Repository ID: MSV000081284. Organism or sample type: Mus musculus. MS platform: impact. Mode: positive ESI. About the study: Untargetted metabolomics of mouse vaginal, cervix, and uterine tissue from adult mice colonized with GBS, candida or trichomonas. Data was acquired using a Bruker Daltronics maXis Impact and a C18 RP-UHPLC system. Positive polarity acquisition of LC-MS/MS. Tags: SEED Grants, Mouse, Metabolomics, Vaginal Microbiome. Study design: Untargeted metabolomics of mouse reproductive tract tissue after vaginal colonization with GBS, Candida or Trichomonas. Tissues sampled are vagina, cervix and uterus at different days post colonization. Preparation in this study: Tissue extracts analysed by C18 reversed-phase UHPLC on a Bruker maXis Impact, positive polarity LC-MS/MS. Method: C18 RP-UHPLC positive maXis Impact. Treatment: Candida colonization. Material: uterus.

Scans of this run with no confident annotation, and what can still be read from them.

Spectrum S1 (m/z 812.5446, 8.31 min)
86.0978:6
146.9817:25 = C2H5NaO4P+
184.0726:100
185.0757:5
603.5347:2
604.5404:3
605.5475:3
625.5184:4
626.5203:6
627.4589:2
627.5305:7
628.5355:3
629.4760:45
630.4789:19
631.4824:5
749.5089:4 = C41H75NaO8P+
750.5115:6
751.4513:2
751.5202:7
752.5278:3
753.4691:39 = C39H71NaO10P+
754.4714:18
755.4756:6
808.5822:4
809.5865:10
810.5325:3
810.5982:13
812.5426:42 = C42H80NNaO10P+ (precursor)
Interpretation: Best ion formula, uncertain: C42H80NNaO10P+. Likely class: Glycerophospholipids.

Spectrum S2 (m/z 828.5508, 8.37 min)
86.0972:4 = C5H12N+
146.9813:16 = C2H5NaO4P+
184.0727:100
185.0759:5
623.5025:3
643.5230:3
645.4865:19
646.4893:9
647.4939:3
649.5180:3
767.5186:3
769.4786:15 = C43H71NaO8P+
770.4836:8
771.4857:2
773.5062:3
826.5926:5
828.5492:24 = C46H80NNaO8P+ (precursor)
Interpretation: Best ion formula, uncertain: C46H80NNaO8P+. Likely class: Glycerophospholipids.

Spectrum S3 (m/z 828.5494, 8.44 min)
86.0985:12
146.9815:49 = C2H5NaO4P+
164.9919:5 = C2H7NaO5P+
184.0724:100
185.0756:6
239.2368:2
441.2356:3
513.2377:3
623.5033:17
624.5049:8
641.5050:6
642.5129:4
643.4589:3
643.5231:6
644.5280:4
645.4853:76
646.4894:33
647.4917:8
649.5164:7
650.5144:2
651.4637:2
766.5007:3
767.4689:3
767.5186:9
768.5214:4
769.4782:66 = C43H71NaO8P+
770.4810:32
771.4846:9
773.5103:6
775.4469:2
824.5506:4
825.0480:6
825.5546:8
826.0538:2
826.5898:9
828.5502:89 = C46H80NNaO8P+ (precursor)
Interpretation: Best ion formula, uncertain: C46H80NNaO8P+.

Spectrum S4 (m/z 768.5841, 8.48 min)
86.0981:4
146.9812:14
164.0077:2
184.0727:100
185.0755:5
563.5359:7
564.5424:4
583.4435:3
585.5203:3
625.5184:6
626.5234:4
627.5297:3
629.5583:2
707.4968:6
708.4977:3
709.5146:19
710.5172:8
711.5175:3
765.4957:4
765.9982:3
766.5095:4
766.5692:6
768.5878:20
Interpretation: No confident formula. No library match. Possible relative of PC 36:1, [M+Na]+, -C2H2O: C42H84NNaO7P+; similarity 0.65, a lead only.

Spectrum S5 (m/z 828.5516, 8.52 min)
86.0977:9
146.9815:40 = C2H5NaO4P+
164.9910:3
184.0725:100
185.0751:5
441.2327:2
513.2391:3
623.5038:16
624.5041:7
643.5219:3
645.4858:71
646.4883:30
647.4905:7
649.5162:4
767.5186:3
769.4783:59 = C43H71NaO8P+
770.4807:29
771.4841:7
773.5071:3
825.5666:3
826.5945:5
828.5508:77 = C46H80NNaO8P+ (precursor)
Interpretation: Best ion formula, uncertain: C46H80NNaO8P+. Likely class: Glycerophospholipids.

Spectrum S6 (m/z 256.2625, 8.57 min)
70.0684:5
84.0814:21 = C5H10N+
98.0960:7 = C6H12N+
224.2361:5 = C15H30N+
238.2520:13 = C16H32N+
256.2618:100 = C16H34NO+ (precursor)
Interpretation: A weak lead: SPB 16:1;O, C16H33NO, [M+H]+.

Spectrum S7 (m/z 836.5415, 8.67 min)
86.0978:6
146.9811:11
184.0724:100
185.0757:8
207.9953:3
649.5197:3
650.5198:2
650.5832:2
651.5312:6
652.5335:3
653.4747:26
653.5452:5
654.4793:10
655.4868:11 = C41H68O4P+
656.4939:2
774.5724:2
775.5195:3
777.4669:23 = C43H70O10P+
778.4721:10
779.4830:9 = C43H72O10P+
780.4861:3
832.5679:4
833.0563:3
833.5887:4
833.6427:2
834.5952:9
836.5403:19 = C46H79NO10P+ (precursor)
Interpretation: Probably PS 40:6, C46H78NO10P, as [M+H]+. A better scan would help confirm this.

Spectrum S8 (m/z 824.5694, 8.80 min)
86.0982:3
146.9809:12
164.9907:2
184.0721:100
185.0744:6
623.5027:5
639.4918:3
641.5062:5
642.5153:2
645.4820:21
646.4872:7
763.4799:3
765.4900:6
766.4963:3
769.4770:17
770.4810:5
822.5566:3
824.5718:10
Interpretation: A weak lead: PC 38:6;O, C46H80NO9P, [M+H]+. What was isolated is the M+2 isotope of that ion.

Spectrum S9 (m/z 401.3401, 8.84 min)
81.0720:7
93.0708:5 = C7H9+
95.0866:18 = C7H11+
107.0855:8 = C8H11+
109.1021:9 = C8H13+
111.1177:4 = C8H15+
119.0844:4
121.1002:5
123.1159:7 = C9H15+
131.0844:4
133.1001:6
135.1161:8 = C10H15+
137.1323:4 = C10H17+
145.1009:7 = C11H13+
147.1166:7 = C11H15+
149.1298:4
157.1001:8
159.1172:10 = C12H15+
161.0957:5 = C11H13O+
161.1297:5
163.1111:5 = C11H15O+
173.1311:7
175.1110:18 = C12H15O+
184.0704:4
189.1260:5
199.1459:4
211.1457:5
215.1425:4 = C15H19O+
229.1579:7 = C16H21O+
239.1767:4
247.2421:6 = C18H31+
253.1947:7
365.3210:13 = C27H41+
383.3302:27 = C27H43O+
384.3318:7
401.3396:100 = C27H45O2+ (precursor)
Interpretation: Ion C27H45O2+, likely [M+H]+ of C27H44O2; structure open. Likely class: Steroids and steroid derivatives.
Candidates for C27H44O2 [M+H]+, with the chance of each: CC(C)CCCC(C)C1CCC2C3CC(O)C4=CC(=O)CCC4(C)C3CCC12C (0.15) | CC(C)CCCC(C)C1CCC2C3CCC45OC4C(=O)CCC5(C)C3CCC12C (0.08) | CC(C)CCCC(C)C1CCC2C3C(O)CC4=CCC(=O)CC4(C)C3CCC12C (0.07) | none of these (0.70)

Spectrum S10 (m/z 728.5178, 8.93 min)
86.0974:10 = C5H12N+
95.0857:3
109.1003:2
146.9810:100 = C2H5NaO4P+
147.9843:3
164.9926:7 = C2H7NaO5P+
184.0711:21
211.2023:4
239.2330:3
339.2881:2
361.2724:4
362.2726:3
413.2019:4
441.2318:2
523.4695:42
524.4736:13
525.4741:3
542.4850:7
543.4923:2
544.5043:11 = C34H67NNaO2+
545.4510:42
546.4562:18
547.4563:3
585.5309:3
586.5246:2
666.4792:6 = C36H70NNaO6P+
667.4852:3
668.4936:14
669.4438:60 = C35H67NaO8P+
670.4456:26
671.4502:5
725.5505:3
726.5600:2
728.5167:78 = C38H76NNaO8P+ (precursor)
Interpretation: Ion C38H76NNaO8P+, likely [M+Na]+ of C38H76NO8P; structure open. Likely class: Glycerophospholipids.

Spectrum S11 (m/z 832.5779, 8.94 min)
86.0973:20 = C5H12N+
146.9805:95
164.9912:6
184.0719:98
185.0736:6
341.3024:7
624.5067:7 = C35H72NNaO4P+
625.5107:5
627.5305:14
628.5390:7
645.4806:18
646.4855:28
647.4924:20
648.5033:6
649.5141:74
650.5179:35
651.4541:4
651.5251:17
652.5267:5
653.4720:18
654.4785:6
769.4754:13
770.4774:21
771.4890:18
772.4902:8
773.5054:64 = C43H75NaO8P+
774.5095:38 = C42H74NNaO8P+
775.5151:17
776.5257:5
777.4631:17
778.4645:9
804.5543:4 = C44H80NNaO8P+
828.5539:11
829.5512:31
830.5590:25
832.5807:100 = C46H84NNaO8P+ (precursor)
Interpretation: Best ion formula, uncertain: C46H84NNaO8P+. Likely class: Glycerophospholipids.

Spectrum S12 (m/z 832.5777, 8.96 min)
86.0977:15
146.9807:88
164.9919:8 = C2H7NaO5P+
184.0714:100
185.0730:8
341.3006:8
623.4957:4
624.5060:6 = C35H72NNaO4P+
625.5137:4
627.5317:14
628.5361:8
645.4824:15
646.4848:22 = C35H69NO7P+
647.4954:20
648.4993:7
649.5135:72
650.5161:36
651.5245:14
652.5320:4
653.4738:14
769.4748:8
770.4757:21
771.4838:14
772.4932:6
773.5047:66 = C43H75NaO8P+
774.5104:36
775.5153:14
776.5198:4
777.4620:16
778.4666:5
804.5413:3
828.5483:9
829.5521:25
830.5609:29
831.0522:4
832.5786:100 = C46H84NNaO8P+ (precursor)
Interpretation: Best ion formula, uncertain: C46H84NNaO8P+.

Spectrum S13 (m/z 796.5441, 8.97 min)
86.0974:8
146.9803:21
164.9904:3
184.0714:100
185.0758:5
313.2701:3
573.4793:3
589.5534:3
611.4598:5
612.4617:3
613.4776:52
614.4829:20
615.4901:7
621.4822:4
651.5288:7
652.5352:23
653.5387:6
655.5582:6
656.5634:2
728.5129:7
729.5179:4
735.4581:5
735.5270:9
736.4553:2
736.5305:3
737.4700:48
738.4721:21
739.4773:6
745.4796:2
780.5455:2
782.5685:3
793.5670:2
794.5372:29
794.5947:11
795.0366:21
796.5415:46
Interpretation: Neutral losses: C3H9N to 737.4700. Fragments with one fitting formula: 86.0974 C5H12N+. No confident formula. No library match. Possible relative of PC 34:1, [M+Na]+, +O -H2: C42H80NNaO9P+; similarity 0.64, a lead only.

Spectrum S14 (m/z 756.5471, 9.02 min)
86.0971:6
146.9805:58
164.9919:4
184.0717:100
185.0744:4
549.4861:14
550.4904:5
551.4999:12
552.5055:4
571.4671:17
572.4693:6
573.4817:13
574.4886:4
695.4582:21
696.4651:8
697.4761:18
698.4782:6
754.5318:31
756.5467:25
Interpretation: Neutral losses: C3H9N to 697.4761. Fragments with one fitting formula: 86.0971 C5H12N+. No confident formula. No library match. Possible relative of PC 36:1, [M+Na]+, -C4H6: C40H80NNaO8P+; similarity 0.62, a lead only.

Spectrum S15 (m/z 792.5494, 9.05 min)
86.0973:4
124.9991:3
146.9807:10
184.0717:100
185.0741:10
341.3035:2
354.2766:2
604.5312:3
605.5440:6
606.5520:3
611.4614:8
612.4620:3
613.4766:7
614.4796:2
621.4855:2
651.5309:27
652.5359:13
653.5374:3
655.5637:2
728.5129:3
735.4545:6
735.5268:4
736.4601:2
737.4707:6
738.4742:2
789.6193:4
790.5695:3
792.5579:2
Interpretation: The ion is C45H79NO8P+.

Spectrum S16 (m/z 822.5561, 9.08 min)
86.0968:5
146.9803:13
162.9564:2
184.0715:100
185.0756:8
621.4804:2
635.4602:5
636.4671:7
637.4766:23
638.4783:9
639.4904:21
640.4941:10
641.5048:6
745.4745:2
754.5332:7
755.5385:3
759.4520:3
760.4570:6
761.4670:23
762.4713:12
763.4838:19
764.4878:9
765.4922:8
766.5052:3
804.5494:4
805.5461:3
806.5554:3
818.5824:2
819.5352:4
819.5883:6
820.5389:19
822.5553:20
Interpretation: Best ion formula, uncertain: C44H80NNaO9P+. What was isolated is the M+2 isotope of that ion.
